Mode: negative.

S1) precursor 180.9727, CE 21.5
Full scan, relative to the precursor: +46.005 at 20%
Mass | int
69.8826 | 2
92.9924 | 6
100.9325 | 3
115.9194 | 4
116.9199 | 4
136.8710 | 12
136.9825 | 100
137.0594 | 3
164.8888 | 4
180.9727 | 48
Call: Likely inorganic or metal-containing ion. Confidence 0.80. Eluted at 130 s.

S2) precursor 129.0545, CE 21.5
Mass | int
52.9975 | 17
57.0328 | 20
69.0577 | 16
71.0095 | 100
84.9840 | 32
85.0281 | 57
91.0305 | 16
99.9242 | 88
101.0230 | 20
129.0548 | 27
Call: No formula scored well. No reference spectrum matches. The spectrum may be mixed. Eluted at 130 s.

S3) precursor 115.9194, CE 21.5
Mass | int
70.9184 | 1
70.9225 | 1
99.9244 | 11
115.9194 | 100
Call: Likely inorganic or metal-containing ion. A better scan would help confirm this. Confidence 0.78. Eluted at 133 s.

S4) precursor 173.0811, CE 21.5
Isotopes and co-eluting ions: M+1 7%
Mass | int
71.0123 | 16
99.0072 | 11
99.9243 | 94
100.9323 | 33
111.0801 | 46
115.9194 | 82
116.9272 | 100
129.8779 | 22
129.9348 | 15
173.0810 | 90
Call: Likely inorganic or metal-containing ion. Confidence 0.80. Eluted at 131 s.

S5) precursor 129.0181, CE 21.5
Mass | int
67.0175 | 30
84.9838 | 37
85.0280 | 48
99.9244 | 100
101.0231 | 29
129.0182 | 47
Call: Likely inorganic or metal-containing ion. A better scan would help confirm this. Confidence 0.78. The spectrum may be mixed. Eluted at 132 s.

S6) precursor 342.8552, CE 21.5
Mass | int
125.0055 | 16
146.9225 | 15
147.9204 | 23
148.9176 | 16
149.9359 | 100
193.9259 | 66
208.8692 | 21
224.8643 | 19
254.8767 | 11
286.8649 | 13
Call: Likely inorganic or metal-containing ion. Confidence 0.80. Eluted at 130 s.

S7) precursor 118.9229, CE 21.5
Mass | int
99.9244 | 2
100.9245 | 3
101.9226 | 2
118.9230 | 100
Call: Likely inorganic or metal-containing ion. Confidence 0.80. Eluted at 133 s.

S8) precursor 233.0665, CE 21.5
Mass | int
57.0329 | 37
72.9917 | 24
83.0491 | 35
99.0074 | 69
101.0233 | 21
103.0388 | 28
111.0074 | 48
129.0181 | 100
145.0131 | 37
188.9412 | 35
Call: Tentative composition C9H13O7-. A better scan would help confirm this. The spectrum may be mixed. Eluted at 132 s.

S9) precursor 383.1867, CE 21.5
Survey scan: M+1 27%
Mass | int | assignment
108.0204 | 70 | 
120.0203 | 12 | 
219.1749 | 100 | C15H23O-
245.0515 | 5 | 
Call: Tentative composition C23H27O5-. Confidence 0.78. Eluted at 133 s.

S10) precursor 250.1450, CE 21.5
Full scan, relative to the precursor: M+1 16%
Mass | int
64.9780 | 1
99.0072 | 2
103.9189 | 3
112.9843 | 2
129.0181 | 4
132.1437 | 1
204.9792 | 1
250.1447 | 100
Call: Likely inorganic or metal-containing ion. A better scan would help confirm this. Confidence 0.78. Eluted at 130 s.

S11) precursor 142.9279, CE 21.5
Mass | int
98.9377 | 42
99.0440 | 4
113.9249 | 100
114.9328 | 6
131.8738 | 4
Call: Likely inorganic or metal-containing ion. A better scan would help confirm this. Confidence 0.78. Eluted at 133 s.

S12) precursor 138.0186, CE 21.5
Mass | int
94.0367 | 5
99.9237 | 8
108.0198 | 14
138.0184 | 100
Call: Likely inorganic or metal-containing ion. A better scan would help confirm this. Confidence 0.78. Eluted at 131 s.

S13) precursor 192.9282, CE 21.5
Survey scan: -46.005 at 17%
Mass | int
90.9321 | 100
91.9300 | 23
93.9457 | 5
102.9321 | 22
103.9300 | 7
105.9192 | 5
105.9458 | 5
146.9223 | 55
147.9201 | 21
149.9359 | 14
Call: Likely inorganic or metal-containing ion. Confidence 0.80. Eluted at 131 s.

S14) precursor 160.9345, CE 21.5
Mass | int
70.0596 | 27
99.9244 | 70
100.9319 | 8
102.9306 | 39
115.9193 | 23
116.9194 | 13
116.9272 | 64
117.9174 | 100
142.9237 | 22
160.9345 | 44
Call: Likely inorganic or metal-containing ion. Confidence 0.80. The spectrum may be mixed. Eluted at 130 s.

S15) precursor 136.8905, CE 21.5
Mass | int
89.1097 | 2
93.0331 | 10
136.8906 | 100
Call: Likely inorganic or metal-containing ion. A better scan would help confirm this. Confidence 0.78. Eluted at 130 s.

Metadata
Sample origin: Solanum lycopersicum
MS platform: Thermo Q Exactive Plus Orbitrap
Extract: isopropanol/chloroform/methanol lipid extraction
Treatment: hypoxia (48 h waterlogging)
Material: roots
Method: C30 reversed phase, negative mode
Strain: Moneymaker
Study: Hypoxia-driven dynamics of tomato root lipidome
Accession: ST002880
